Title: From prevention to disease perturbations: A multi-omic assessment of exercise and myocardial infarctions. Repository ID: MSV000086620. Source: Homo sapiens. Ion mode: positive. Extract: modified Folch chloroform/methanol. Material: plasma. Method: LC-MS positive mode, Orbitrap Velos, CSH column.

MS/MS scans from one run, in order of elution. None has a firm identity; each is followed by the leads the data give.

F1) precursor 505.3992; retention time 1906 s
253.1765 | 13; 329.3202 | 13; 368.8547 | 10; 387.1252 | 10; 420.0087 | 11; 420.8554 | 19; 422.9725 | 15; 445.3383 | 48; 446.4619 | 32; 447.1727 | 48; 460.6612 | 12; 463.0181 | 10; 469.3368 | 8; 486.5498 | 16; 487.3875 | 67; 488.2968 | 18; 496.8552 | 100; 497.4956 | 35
Best ion formula, uncertain: C30H53N2O4+. A better scan would help confirm this.

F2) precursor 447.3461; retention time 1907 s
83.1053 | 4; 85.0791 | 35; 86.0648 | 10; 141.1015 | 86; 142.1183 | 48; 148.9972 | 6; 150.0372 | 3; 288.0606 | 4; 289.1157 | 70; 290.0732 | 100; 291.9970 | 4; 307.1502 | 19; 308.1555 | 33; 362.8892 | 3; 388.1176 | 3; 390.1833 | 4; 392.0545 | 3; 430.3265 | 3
Best ion formula, uncertain: C28H47O4+. A better scan would help confirm this. Some main peaks are unassigned, so the spectrum may be mixed.

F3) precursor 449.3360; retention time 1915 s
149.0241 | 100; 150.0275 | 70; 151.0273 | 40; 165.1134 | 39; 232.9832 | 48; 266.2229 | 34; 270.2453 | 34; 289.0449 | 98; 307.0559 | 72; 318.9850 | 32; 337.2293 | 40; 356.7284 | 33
Best ion formula, uncertain: C26H45N2O4+. A better scan would help confirm this.

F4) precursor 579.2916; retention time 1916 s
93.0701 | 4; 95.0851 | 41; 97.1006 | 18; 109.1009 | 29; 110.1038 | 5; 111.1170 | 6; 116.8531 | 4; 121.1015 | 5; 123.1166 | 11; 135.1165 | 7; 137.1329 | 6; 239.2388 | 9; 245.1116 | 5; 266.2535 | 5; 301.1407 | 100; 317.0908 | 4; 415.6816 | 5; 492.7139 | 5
Best ion formula, uncertain: C32H44NaO8+. Estimated probability 0.59.
Peak assignments: m/z 93.0701 C7H9+; m/z 95.0851 C7H11+; m/z 97.1006 C7H13+; m/z 109.1009 C8H13+; m/z 111.1170 C8H15+; m/z 121.1015 C9H13+; m/z 123.1166 C9H15+; m/z 135.1165 C10H15+; m/z 137.1329 C10H17+; m/z 301.1407 C16H22NaO4+

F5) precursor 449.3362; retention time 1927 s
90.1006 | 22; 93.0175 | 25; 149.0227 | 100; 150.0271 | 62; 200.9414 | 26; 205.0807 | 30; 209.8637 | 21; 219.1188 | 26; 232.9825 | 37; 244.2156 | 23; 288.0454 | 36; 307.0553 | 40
Best ion formula, uncertain: C26H45N2O4+.

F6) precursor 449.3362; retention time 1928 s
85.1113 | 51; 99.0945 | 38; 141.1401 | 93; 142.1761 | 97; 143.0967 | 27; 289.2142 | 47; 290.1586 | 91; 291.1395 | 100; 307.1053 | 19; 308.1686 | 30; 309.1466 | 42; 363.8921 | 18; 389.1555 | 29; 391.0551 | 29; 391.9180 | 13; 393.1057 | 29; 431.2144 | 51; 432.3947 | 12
Best ion formula, uncertain: C26H45N2O4+. A better scan would help confirm this. Some main peaks are unassigned, so the spectrum may be mixed.

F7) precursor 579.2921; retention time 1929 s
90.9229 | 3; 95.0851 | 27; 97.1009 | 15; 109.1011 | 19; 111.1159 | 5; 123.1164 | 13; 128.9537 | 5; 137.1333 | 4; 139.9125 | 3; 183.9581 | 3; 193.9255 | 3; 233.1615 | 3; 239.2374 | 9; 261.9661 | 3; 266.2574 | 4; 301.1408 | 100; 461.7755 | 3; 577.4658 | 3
Best ion formula, uncertain: C32H44NaO8+. Estimated probability 0.59.
Peak assignments: m/z 95.0851 C7H11+; m/z 97.1009 C7H13+; m/z 109.1011 C8H13+; m/z 111.1159 C8H15+; m/z 123.1164 C9H15+; m/z 137.1333 C10H17+; m/z 239.2374 C16H31O+; m/z 301.1408 C16H22NaO4+

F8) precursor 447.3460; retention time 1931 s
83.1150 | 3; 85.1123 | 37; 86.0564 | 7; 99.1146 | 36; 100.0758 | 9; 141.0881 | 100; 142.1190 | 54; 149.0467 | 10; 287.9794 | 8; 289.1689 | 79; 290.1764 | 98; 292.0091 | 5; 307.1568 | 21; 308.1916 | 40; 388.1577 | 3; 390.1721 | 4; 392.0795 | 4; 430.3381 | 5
Best ion formula, uncertain: C28H47O4+. A better scan would help confirm this. Some main peaks are unassigned, so the spectrum may be mixed.

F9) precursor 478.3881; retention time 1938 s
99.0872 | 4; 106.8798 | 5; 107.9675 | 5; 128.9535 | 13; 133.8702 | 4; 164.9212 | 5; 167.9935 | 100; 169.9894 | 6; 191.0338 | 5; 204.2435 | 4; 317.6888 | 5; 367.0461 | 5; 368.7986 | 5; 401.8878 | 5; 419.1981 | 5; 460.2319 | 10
Best ion formula, uncertain: C29H52NO4+. A better scan would help confirm this. Some main peaks are unassigned, so the spectrum may be mixed.

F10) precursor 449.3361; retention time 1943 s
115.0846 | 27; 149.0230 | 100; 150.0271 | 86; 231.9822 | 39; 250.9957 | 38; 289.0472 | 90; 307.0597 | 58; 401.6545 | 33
Best ion formula, uncertain: C26H45N2O4+. A better scan would help confirm this.

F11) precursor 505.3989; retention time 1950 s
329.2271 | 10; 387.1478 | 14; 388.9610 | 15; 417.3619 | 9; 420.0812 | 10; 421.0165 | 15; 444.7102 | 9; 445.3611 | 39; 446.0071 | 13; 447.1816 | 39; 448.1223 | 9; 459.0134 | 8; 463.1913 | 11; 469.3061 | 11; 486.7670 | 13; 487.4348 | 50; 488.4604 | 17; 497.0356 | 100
Best ion formula, uncertain: C30H53N2O4+. A better scan would help confirm this. Some main peaks are unassigned, so the spectrum may be mixed.

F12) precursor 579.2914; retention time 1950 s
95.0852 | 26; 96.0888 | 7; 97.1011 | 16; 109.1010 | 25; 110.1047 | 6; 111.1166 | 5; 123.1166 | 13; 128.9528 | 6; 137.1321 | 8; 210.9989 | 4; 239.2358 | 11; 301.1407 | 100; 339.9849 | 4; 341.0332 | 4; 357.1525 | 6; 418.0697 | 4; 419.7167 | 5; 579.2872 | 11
Best ion formula, uncertain: C32H44NaO8+. Estimated probability 0.59.
Peak assignments: m/z 95.0852 C7H11+; m/z 97.1011 C7H13+; m/z 109.1010 C8H13+; m/z 111.1166 C8H15+; m/z 123.1166 C9H15+; m/z 137.1321 C10H17+; m/z 239.2358 C16H31O+; m/z 301.1407 C16H22NaO4+; m/z 579.2872 C32H44NaO8+ precursor

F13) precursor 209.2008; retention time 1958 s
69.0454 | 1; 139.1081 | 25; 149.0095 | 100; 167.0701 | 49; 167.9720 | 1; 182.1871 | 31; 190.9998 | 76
Reads as siloxane background ion. A better scan would help confirm this. Estimated probability 0.93.

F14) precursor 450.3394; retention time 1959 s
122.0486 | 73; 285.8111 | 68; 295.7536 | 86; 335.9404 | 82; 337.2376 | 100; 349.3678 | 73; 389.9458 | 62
Best ion formula, uncertain: C26H45N2O4+. The selected precursor is its M+1 isotope peak.

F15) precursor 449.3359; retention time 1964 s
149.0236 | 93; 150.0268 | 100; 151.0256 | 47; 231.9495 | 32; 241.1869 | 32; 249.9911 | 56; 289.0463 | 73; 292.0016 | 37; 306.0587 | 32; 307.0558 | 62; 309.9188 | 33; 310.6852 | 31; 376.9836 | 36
Best ion formula, uncertain: C26H45N2O4+. A better scan would help confirm this.
